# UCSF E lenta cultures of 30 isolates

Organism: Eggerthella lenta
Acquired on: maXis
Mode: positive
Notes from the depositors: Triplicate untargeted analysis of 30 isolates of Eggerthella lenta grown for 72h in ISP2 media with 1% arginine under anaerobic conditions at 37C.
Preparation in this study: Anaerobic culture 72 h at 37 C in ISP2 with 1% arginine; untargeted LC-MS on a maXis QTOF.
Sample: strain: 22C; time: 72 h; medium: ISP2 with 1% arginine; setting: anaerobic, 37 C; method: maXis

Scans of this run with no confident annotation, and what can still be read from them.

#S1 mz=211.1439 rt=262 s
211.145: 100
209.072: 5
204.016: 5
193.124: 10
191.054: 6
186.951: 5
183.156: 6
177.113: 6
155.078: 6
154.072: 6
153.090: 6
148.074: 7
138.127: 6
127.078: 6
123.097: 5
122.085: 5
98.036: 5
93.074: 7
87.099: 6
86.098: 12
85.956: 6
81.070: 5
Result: Best ion formula, uncertain: C11H19N2O2+. A better scan would help confirm this.

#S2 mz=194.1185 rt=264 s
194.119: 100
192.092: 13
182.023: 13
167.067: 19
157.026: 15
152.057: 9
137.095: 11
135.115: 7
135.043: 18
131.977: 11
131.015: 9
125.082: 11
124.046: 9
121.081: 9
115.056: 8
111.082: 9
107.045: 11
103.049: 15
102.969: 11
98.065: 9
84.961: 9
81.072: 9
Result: Ion formula C11H16NO2+; adduct and structure open. A better scan would help confirm this.

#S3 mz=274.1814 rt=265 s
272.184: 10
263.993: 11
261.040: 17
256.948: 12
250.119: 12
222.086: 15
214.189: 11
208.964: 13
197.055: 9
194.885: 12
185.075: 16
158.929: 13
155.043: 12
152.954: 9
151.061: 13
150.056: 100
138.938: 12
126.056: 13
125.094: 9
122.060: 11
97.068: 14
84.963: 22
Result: Best ion formula, uncertain: C17H24NO2+. A better scan would help confirm this. Some main peaks are unassigned, so the spectrum may be mixed.

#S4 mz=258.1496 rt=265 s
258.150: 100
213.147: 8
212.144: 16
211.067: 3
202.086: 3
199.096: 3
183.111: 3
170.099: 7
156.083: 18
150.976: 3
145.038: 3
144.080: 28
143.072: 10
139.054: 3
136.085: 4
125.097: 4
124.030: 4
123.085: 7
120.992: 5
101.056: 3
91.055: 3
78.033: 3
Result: C16H20NO2+; most likely C16H19NO2 as [M+H]+. No structure assigned.

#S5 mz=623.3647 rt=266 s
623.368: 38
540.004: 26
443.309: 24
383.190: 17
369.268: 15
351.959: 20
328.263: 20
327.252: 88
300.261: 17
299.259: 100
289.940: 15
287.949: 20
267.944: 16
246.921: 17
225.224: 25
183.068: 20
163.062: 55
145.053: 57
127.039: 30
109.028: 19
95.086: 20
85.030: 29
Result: Ion formula C30H55O13+; adduct and structure open. A better scan would help confirm this.

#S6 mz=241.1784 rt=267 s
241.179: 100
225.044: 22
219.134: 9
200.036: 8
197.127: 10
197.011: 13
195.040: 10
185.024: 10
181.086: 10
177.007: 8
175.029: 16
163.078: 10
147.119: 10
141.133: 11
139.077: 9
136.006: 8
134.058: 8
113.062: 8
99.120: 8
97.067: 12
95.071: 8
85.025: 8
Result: Best ion formula, uncertain: C12H26NaO3+. A better scan would help confirm this.

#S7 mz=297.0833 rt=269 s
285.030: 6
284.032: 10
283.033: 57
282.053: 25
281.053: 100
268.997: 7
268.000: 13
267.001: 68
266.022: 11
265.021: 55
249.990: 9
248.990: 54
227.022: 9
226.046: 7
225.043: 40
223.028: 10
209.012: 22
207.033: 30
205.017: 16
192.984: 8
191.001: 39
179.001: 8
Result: Reads as siloxane background ion. A better scan would help confirm this. (p = 0.93)

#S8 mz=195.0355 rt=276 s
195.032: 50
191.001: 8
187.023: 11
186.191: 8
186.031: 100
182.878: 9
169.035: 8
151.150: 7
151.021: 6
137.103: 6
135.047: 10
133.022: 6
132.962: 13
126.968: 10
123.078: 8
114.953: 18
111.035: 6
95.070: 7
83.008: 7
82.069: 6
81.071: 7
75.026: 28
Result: No formula scored well. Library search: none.

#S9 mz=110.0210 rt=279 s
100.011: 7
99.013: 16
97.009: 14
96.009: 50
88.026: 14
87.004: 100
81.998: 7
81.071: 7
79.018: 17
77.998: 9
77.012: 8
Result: No formula scored well. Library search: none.

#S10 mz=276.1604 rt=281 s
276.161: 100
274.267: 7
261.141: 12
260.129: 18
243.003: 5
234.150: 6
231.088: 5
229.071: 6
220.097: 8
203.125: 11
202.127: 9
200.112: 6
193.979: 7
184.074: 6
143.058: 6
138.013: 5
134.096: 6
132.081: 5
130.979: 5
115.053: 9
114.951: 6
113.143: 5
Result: Precursor loses C2H2O to 234.150, C4H8 to 220.097. Small ions: 134.096 C9H12N+, 132.081 C9H10N+. No formula scored well. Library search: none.

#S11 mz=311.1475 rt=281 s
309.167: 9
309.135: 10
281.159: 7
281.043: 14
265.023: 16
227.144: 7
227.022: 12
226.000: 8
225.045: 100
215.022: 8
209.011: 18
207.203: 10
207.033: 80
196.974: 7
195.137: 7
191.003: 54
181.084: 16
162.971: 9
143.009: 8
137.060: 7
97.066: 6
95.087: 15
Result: Reads as siloxane background ion. A better scan would help confirm this. (p = 0.93)

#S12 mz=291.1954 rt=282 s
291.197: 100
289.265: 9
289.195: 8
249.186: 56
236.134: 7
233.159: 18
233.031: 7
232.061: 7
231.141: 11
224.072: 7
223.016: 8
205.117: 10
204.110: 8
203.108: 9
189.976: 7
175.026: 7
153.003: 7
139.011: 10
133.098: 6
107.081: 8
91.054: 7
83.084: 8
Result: Precursor loses C2H2O to 249.186. Small ions: 91.054 C7H7+. No formula scored well. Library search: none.

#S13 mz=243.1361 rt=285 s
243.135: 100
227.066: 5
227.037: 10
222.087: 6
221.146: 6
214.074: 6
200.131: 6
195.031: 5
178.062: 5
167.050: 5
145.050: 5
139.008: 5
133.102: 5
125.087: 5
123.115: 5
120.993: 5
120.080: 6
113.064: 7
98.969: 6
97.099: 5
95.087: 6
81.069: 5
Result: Best ion formula, uncertain: C11H19N2O4+. This spectrum alone may not be enough to confirm it.

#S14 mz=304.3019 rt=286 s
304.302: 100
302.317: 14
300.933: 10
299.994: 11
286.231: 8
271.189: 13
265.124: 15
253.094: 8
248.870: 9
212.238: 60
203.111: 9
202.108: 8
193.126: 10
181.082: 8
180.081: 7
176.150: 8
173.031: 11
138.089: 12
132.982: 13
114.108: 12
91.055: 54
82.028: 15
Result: Ion formula C21H38N+; adduct and structure open. A better scan would help confirm this.

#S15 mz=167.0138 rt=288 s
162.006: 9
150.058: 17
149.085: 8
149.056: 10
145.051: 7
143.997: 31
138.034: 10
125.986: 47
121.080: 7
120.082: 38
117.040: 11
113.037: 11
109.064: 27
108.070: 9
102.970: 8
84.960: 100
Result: Probably not a sample metabolite as such: manganese adduct ion, MnC6H10NO+. (p = 0.63)

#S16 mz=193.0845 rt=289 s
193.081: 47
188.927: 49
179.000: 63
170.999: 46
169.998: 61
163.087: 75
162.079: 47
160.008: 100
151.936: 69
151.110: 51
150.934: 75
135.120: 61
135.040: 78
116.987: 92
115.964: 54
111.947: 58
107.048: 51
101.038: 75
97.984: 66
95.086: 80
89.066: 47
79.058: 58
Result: Ion formula C9H14NaO3+; adduct and structure open. A better scan would help confirm this. Some main peaks are unassigned, so the spectrum may be mixed.

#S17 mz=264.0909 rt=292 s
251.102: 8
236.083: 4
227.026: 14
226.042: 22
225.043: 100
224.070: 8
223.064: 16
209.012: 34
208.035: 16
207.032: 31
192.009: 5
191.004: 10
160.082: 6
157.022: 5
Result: Reads as siloxane background ion. (p = 0.95)

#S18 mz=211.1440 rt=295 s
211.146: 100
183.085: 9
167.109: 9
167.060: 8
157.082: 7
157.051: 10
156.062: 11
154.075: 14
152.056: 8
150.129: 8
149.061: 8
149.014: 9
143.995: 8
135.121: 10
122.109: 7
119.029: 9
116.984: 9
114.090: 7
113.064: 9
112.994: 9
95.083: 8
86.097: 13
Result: Best ion formula, uncertain: C11H19N2O2+.

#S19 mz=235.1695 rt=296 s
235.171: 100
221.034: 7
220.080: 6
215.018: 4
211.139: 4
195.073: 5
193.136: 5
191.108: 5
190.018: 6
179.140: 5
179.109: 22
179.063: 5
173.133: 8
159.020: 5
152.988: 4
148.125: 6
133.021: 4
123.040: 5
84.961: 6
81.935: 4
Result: C15H23O2+; most likely C15H22O2 as [M+H]+. No structure assigned.

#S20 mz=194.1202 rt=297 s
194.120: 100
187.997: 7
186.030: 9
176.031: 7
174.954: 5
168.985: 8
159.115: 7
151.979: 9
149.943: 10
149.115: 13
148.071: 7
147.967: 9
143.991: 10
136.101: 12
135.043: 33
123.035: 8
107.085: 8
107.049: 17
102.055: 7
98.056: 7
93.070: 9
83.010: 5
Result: No formula scored well. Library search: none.

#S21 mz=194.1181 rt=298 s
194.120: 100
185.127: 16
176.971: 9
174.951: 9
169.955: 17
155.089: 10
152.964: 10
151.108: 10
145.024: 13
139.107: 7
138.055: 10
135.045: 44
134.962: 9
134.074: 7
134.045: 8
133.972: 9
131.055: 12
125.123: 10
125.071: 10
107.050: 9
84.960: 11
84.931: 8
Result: Precursor loses C4H8 to 138.055, C3H9N to 135.045. Small ions: 125.071 C6H9N2O+, 107.050 C7H7O+. No formula scored well. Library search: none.

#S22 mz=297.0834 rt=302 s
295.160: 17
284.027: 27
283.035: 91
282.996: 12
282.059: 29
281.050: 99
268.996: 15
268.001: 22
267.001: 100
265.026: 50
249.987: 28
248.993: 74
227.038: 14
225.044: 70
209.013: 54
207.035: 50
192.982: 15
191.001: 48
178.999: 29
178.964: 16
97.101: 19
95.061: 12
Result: Reads as siloxane background ion. A better scan would help confirm this. (p = 0.93)
